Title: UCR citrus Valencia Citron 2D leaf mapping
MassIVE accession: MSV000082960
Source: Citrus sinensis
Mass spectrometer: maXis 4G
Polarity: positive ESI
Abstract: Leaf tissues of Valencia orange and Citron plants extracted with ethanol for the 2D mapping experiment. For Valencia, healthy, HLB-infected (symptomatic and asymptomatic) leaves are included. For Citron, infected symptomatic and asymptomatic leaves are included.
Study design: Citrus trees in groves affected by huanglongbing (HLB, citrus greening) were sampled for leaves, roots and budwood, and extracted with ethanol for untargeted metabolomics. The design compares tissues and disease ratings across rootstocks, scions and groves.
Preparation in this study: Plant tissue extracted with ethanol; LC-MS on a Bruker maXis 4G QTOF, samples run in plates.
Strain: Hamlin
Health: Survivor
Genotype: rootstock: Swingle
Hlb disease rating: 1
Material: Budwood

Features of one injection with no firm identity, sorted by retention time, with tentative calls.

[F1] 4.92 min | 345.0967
strong (>30%): 343.117 345.097 [C18H17O7+ precursor]
medium (5-30%): 284.067 312.064 313.072 [C17H13O6+ loss of CH4O] 330.074
weak (<5%): 125.054 136.015 148.052 213.051 285.075 [C16H13O5+ loss of C2H4O2] 287.055 297.039 [C16H9O6+ loss of C2H8O] 314.073 315.051 [C16H11O7+ loss of C2H6] 328.091 331.072 343.063
Interpretation: Composition C18H17O7+; not identified further. Likely class: Flavonoids.

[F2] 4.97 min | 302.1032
strong (>30%): 302.101 [C16H16NO5+ precursor]
medium (5-30%): 226.046 244.061 [C13H10NO4+ loss of C3H6O] 259.096 [C15H15O4+ loss of HNCO] 269.069 272.056 [C14H10NO5+ loss of C2H6] 287.082
weak (<5%): 142.859 176.042 211.064 230.046 [C12H8NO4+ loss of C4H8O] 243.055 245.054 260.098 261.085 268.069 270.077 [C15H12NO4+ loss of CH4O] 288.081
Interpretation: Ion C16H16NO5+, likely [M+H]+ of C16H15NO5; structure open. Likely class: Quinolines and derivatives.
Structure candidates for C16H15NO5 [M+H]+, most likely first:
- Citrusinine I, COc1cc(O)c2c(=O)c3cccc(O)c3n(C)c2c1OC 14%
- 1,5-dihydroxy-2,3-dimethoxy-10-methyl-9-acridone, COc1cc2c(c(O)c1OC)c(=O)c1cccc(O)c1n2C 11%
- Citpressine I, COc1cc(O)c2c(=O)c3ccc(O)c(OC)c3n(C)c2c1 6%
- 3,5-dihydroxy-1,4-dimethoxy-10-methylacridin-9-one, COc1cc(O)c(OC)c2c1c(=O)c1cccc(O)c1n2C 3%
- other 66%

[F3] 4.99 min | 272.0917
strong (>30%): 257.068 272.090 [C15H14NO4+ precursor]
medium (5-30%): 199.055 229.082 233.125
weak (<5%): 105.070 [C8H9+] 182.988 186.059 191.112 203.027 214.040 215.058 227.006 242.921 249.021 254.184 258.072 263.960
Interpretation: Ion C15H14NO4+, likely [M+H]+ of C15H13NO4; structure open. This scan alone may not settle the call.
Structure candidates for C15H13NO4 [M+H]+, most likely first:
- 2-(3,4-dimethoxyphenyl)-1,3-benzoxazol-6-ol, COc1ccc(-c2nc3ccc(O)cc3o2)cc1OC 11%
- Pummeline, COc1cc(O)c2c(=O)c3ccc(O)cc3n(C)c2c1 6%
- other 83%

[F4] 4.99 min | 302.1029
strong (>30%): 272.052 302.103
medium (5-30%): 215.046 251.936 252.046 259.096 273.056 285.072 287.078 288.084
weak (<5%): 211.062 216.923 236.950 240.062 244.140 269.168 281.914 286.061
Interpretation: Ion C16H16NO5+, likely [M+H]+ of C16H15NO5; structure open.

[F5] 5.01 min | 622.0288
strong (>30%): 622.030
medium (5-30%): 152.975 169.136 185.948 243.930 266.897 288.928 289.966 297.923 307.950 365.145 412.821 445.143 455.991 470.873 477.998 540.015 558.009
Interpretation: Precursor loses CH2O2 + H2O to 558.009, C12H20O10 to 297.923. Formula: undetermined. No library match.

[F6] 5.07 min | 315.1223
strong (>30%): 149.059 [C9H9O2+ from *CCOC(=O)c1ccccc1]
medium (5-30%): 105.034 [C7H5O+ benzoyl] 129.056 134.035 140.964 150.040 171.069 172.054 175.037 215.104 229.049 [C13H9O4+ loss of C5H10O] 229.086 [C14H13O3+ loss of C4H6O2] 244.071 247.084 250.945 286.077 294.084 295.229
Interpretation: Likely Diethylene glycol dibenzoate, O=C(OCCOCCOC(=O)c1ccccc1)c1ccccc1 (C18H18O5, [M+H]+).
Structure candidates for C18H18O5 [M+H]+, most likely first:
- Diethylene glycol dibenzoate, O=C(OCCOCCOC(=O)c1ccccc1)c1ccccc1 81%
- other 19%

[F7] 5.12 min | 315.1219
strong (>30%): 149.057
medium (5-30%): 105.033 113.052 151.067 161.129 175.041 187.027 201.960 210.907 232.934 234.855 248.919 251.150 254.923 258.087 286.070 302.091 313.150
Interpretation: Ion formula probably C18H19O5+. Much of the strong signal is not assigned to this ion.

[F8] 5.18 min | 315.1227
strong (>30%): 149.061 [C9H9O2+]
medium (5-30%): 90.973 150.067 151.066 157.973 161.130 213.948 243.102 [C15H15O3+ loss of C3H4O2] 271.903 273.001 283.099 [C17H15O4+ loss of CH4O] 290.933 298.090 303.921 313.114 313.336
weak (<5%): 259.092 265.979
Interpretation: Ion C18H19O5+, likely [M+H]+ of C18H18O5; structure open. This scan alone may not settle the call.
Structure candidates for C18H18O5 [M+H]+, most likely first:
- Diethylene glycol dibenzoate, O=C(OCCOCCOC(=O)c1ccccc1)c1ccccc1 23%
- other 77%

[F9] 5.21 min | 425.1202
strong (>30%): 425.121 [C21H22NaO8+ precursor]
medium (5-30%): 395.073 [C19H16NaO8+ loss of C2H6]
weak (<5%): 144.097 233.001 260.964 289.927 290.984 302.899 331.223 339.231 356.015 358.023 385.884 395.013 396.080 396.921 410.092 423.353
Interpretation: Tentatively Nobiletin, COc1ccc(-c2cc(=O)c3c(OC)c(OC)c(OC)c(OC)c3o2)cc1OC or a related isomer (C21H22O8, [M+Na]+). Likely class: Flavonoids. This scan alone may not settle the call.
Structure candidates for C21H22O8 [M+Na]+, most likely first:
- Nobiletin, COc1ccc(-c2cc(=O)c3c(OC)c(OC)c(OC)c(OC)c3o2)cc1OC 10%
- COc1ccc(OC)c(-c2cc(=O)c3c(OC)c(OC)c(OC)c(OC)c3o2)c1 5%
- Hexamethylquercetagetin, COc1ccc(-c2oc3cc(OC)c(OC)c(OC)c3c(=O)c2OC)cc1OC 4%
- other 81%

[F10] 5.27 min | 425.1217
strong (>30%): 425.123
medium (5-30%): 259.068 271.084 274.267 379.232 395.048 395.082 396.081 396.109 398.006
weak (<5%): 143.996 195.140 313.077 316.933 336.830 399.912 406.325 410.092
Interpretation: Composition C21H22NaO8+; not identified further. This scan alone may not settle the call.

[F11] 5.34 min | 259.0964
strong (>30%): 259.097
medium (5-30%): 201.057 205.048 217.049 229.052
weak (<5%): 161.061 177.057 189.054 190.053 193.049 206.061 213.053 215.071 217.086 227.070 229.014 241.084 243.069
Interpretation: Ion C15H15O4+, likely [M+H]+ of C15H14O4; structure open.

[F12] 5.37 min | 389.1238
strong (>30%): 331.080 [C17H15O7+ loss of C3H6O] 389.122 [C20H21O8+ precursor]
medium (5-30%): 213.055 [C13H9O3+] 238.831 284.067 285.079 313.072 [C17H13O6+ loss of C3H8O2] 329.100 [C18H17O6+ loss of C2H4O2] 332.075 356.086 359.079 [C18H15O8+ loss of C2H6] 374.103
weak (<5%): 270.060 282.063 309.034 316.057 346.110 357.086
Interpretation: Tentatively Artemetin, COc1ccc(-c2oc3cc(OC)c(OC)c(O)c3c(=O)c2OC)cc1OC or a related isomer (C20H20O8, [M+H]+). Likely class: Flavonoids.
Structure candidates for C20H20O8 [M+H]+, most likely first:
- Artemetin, COc1ccc(-c2oc3cc(OC)c(OC)c(O)c3c(=O)c2OC)cc1OC 10%
- 5-Hydroxyauranetin, COc1ccc(-c2oc3c(OC)c(OC)c(OC)c(O)c3c(=O)c2OC)cc1 7%
- other 83%

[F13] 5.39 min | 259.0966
strong (>30%): 259.096 [C15H15O4+ precursor]
medium (5-30%): 189.054 [C11H9O3+ loss of C4H6O] 201.053 [C12H9O3+ loss of C3H6O] 217.048 [C12H9O4+ loss of C3H6] 227.070 [C14H11O3+ loss of CH4O] 229.048 [C13H9O4+ loss of C2H6]
weak (<5%): 173.059 [C11H9O2+ loss of C4H6O2] 202.030 202.068 205.047 213.056 [C13H9O3+ loss of C2H6O] 217.091 219.067 [C12H11O4+ loss of C3H4] 226.062 228.074 230.048 243.061 244.070
Interpretation: Ion C15H15O4+, likely [M+H]+ of C15H14O4; structure open.
Structure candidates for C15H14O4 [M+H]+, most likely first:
- Xanthoxyletin, COc1c2c(cc3oc(=O)ccc13)OC(C)(C)C=C2 24%
- 5-Methoxyseselin, COc1cc2c(c3oc(=O)ccc13)C=CC(C)(C)O2 7%
- other 69%

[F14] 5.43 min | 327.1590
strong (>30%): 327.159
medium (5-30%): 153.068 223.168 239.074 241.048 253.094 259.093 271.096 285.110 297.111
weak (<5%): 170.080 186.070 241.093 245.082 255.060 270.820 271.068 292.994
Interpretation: Ion formula probably C20H23O4+.

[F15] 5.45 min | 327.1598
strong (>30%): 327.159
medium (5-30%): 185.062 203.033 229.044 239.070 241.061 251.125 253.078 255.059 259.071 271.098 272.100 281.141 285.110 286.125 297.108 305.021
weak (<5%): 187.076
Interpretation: Ion formula probably C20H23O4+.

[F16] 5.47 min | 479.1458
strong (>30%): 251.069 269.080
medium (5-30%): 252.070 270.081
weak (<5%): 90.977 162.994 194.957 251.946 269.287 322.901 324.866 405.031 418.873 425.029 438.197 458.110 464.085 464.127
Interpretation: Ion formula probably C28H24NaO6+. This scan alone may not settle the call.

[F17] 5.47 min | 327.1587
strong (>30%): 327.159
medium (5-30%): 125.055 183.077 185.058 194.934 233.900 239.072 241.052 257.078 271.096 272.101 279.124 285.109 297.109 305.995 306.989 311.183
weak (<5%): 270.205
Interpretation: Ion C20H23O4+, likely [M+H]+ of C20H22O4; structure open.

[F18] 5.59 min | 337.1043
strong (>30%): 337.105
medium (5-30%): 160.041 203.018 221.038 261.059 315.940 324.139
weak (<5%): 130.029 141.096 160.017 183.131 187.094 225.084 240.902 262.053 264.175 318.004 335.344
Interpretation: Composition C18H18NaO5+; not identified further. Another ion of the same compound would help confirm this.

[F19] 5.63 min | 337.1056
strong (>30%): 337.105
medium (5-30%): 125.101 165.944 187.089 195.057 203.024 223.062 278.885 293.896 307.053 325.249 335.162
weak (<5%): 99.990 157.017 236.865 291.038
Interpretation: Composition C18H18NaO5+; not identified further. Another ion of the same compound would help confirm this.

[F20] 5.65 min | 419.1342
strong (>30%): 389.089 [C19H17O9+ loss of C2H6] 419.134 [C21H23O9+ precursor]
medium (5-30%): 361.095 390.089 404.107
weak (<5%): 247.057 303.052 [C15H11O7+] 328.056 328.108 331.049 343.078 [C18H15O7+ loss of C3H8O2] 346.066 362.093 371.073 [C19H15O8+ loss of C2H8O] 374.063 386.096 389.031 405.115 [C20H21O9+ loss of CH2]
Interpretation: Tentatively 7-Hydroxy-3,3',4',5,6,8-hexamethoxyflavone, COc1ccc(-c2oc3c(OC)c(O)c(OC)c(OC)c3c(=O)c2OC)cc1OC or a related isomer (C21H22O9, [M+H]+). Likely class: Flavonoids.
Structure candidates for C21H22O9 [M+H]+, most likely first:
- COc1ccc(-c2oc3c(OC)c(OC)c(OC)c(O)c3c(=O)c2OC)cc1OC 30%
- Natsudaidain, COc1ccc(-c2oc3c(OC)c(OC)c(OC)c(OC)c3c(=O)c2O)cc1OC 7%
- 7-Hydroxy-3,3',4',5,6,8-hexamethoxyflavone, COc1ccc(-c2oc3c(OC)c(O)c(OC)c(OC)c3c(=O)c2OC)cc1OC 5%
- Gardenin A, COc1cc(-c2cc(=O)c3c(O)c(OC)c(OC)c(OC)c3o2)cc(OC)c1OC 3%
- other 55%

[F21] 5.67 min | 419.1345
strong (>30%): 389.088 [C19H17O9+ loss of C2H6] 419.134 [C21H23O9+ precursor]
medium (5-30%): 346.071 361.091 [C18H17O8+ loss of C3H6O] 371.079 390.092 404.110
weak (<5%): 304.056 325.072 [C18H13O6+ loss of C3H10O3] 328.058 331.043 [C16H11O8+ loss of C5H12O] 343.080 [C18H15O7+ loss of C3H8O2] 362.092 374.062 386.093 390.058 391.095 405.116
Interpretation: Tentatively 7-Hydroxy-3,3',4',5,6,8-hexamethoxyflavone, COc1ccc(-c2oc3c(OC)c(O)c(OC)c(OC)c3c(=O)c2OC)cc1OC or a related isomer (C21H22O9, [M+H]+). Likely class: Flavonoids.
Structure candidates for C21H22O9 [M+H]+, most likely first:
- COc1ccc(-c2oc3c(OC)c(OC)c(OC)c(O)c3c(=O)c2OC)cc1OC 30%
- Natsudaidain, COc1ccc(-c2oc3c(OC)c(OC)c(OC)c(OC)c3c(=O)c2O)cc1OC 7%
- 7-Hydroxy-3,3',4',5,6,8-hexamethoxyflavone, COc1ccc(-c2oc3c(OC)c(O)c(OC)c(OC)c3c(=O)c2OC)cc1OC 5%
- Gardenin A, COc1cc(-c2cc(=O)c3c(O)c(OC)c(OC)c(OC)c3o2)cc(OC)c1OC 3%
- other 55%

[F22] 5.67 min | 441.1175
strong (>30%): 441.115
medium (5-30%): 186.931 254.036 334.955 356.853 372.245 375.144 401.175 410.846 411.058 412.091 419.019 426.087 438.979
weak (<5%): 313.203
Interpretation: Composition C21H22NaO9+; not identified further. This scan alone may not settle the call.

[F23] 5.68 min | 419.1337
strong (>30%): 361.094 [C18H17O8+ loss of C3H6O] 389.083 [C19H17O9+ loss of C2H6] 419.136 [C21H23O9+ precursor]
medium (5-30%): 285.036 328.054 331.045 [C16H11O8+ loss of C5H12O] 332.046 340.091 343.083 [C18H15O7+ loss of C3H8O2] 346.072 371.071 387.216 389.046 390.096 404.109 405.107 417.147
weak (<5%): 314.033
Interpretation: Tentatively COc1ccc(-c2oc3c(OC)c(OC)c(OC)c(O)c3c(=O)c2OC)cc1OC or a related isomer (C21H22O9, [M+H]+). Likely class: Flavonoids.

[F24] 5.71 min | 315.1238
strong (>30%): 149.061 [C9H9O2+ from *CCOC(=O)c1ccccc1]
medium (5-30%): 109.099 144.921 150.058 154.123 156.895 192.906 202.907 221.159 224.850 240.954 269.075 274.065 282.061 292.920 300.064
Interpretation: Likely Diethylene glycol dibenzoate, O=C(OCCOCCOC(=O)c1ccccc1)c1ccccc1 (C18H18O5, [M+H]+). This scan alone may not settle the call.
Structure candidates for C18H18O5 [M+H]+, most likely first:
- Diethylene glycol dibenzoate, O=C(OCCOCCOC(=O)c1ccccc1)c1ccccc1 76%
- other 24%

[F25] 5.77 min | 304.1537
strong (>30%): 259.097 [C15H15O4+ loss of C2H7N]
medium (5-30%): 113.130 158.930 197.011 229.063 229.090 256.962 258.916 260.097 274.026 281.929 285.209 286.924 294.940 302.287
weak (<5%): 274.940
Interpretation: Ion formula probably C17H22NO4+. This scan alone may not settle the call.
